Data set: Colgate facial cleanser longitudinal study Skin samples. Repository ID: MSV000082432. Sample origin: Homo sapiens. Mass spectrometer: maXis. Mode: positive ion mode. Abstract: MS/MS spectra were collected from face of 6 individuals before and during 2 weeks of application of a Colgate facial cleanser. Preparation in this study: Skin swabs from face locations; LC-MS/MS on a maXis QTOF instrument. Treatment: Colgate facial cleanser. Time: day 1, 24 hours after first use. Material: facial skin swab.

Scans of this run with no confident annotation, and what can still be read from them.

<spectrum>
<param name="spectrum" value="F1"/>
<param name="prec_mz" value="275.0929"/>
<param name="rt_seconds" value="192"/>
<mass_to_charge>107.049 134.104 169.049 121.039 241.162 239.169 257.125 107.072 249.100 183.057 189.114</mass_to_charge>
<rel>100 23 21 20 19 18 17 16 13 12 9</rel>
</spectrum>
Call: The ion is C15H15O5+. This scan alone may not settle the call.

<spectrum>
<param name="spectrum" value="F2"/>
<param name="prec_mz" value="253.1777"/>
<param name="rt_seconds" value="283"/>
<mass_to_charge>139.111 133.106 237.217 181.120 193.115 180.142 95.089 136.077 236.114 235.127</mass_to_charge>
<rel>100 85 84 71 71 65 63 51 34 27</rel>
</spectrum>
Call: Best ion formula, uncertain: C15H25O3+. The call may need more than this one scan.

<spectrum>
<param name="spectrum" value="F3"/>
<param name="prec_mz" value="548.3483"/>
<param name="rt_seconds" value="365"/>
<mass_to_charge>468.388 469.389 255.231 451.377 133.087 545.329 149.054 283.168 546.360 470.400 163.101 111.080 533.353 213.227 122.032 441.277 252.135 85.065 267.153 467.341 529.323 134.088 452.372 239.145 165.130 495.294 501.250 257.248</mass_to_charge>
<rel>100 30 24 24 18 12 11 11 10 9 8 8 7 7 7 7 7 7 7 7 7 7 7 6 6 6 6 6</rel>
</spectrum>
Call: Best ion formula, uncertain: C24H54NO10S+. This scan alone may not settle the call.

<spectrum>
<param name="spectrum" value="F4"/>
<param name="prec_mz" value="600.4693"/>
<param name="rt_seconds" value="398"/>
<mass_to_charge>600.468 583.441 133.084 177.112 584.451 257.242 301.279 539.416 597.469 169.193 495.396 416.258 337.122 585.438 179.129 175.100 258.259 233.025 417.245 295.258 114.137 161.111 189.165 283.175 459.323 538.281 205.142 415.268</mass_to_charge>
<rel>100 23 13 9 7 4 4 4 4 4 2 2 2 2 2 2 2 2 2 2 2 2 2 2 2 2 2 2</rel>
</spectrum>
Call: [M+NH4]+ of C30H62O10; a weak lead is Polidocanol, CCCCCCCCCCCCOCCOCCOCCOCCOCCOCCOCCOCCOCCO or something close to it.

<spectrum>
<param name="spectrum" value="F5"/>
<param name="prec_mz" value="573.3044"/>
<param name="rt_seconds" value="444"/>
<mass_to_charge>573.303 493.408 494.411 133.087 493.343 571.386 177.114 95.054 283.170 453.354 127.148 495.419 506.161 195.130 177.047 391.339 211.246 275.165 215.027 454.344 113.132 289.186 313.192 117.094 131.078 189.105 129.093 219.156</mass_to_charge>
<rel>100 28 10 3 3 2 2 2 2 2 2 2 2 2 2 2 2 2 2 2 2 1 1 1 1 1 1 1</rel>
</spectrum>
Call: Low-mass fragments fit 127.148 C9H19+, 113.132 C8H17+.

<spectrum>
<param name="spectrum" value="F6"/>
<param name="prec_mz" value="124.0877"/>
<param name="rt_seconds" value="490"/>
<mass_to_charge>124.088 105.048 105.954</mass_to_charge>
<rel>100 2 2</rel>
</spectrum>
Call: Best ion formula, uncertain: C6H10N3+. This scan alone may not settle the call.

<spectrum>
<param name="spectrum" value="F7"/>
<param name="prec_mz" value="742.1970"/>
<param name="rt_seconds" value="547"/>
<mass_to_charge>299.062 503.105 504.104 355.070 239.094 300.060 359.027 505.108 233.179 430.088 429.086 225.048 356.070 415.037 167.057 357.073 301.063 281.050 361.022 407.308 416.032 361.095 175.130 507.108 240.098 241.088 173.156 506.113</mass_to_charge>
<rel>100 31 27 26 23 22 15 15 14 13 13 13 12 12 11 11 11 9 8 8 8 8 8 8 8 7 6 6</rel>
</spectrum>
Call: Reads as siloxane background ion. Estimated probability 0.95.
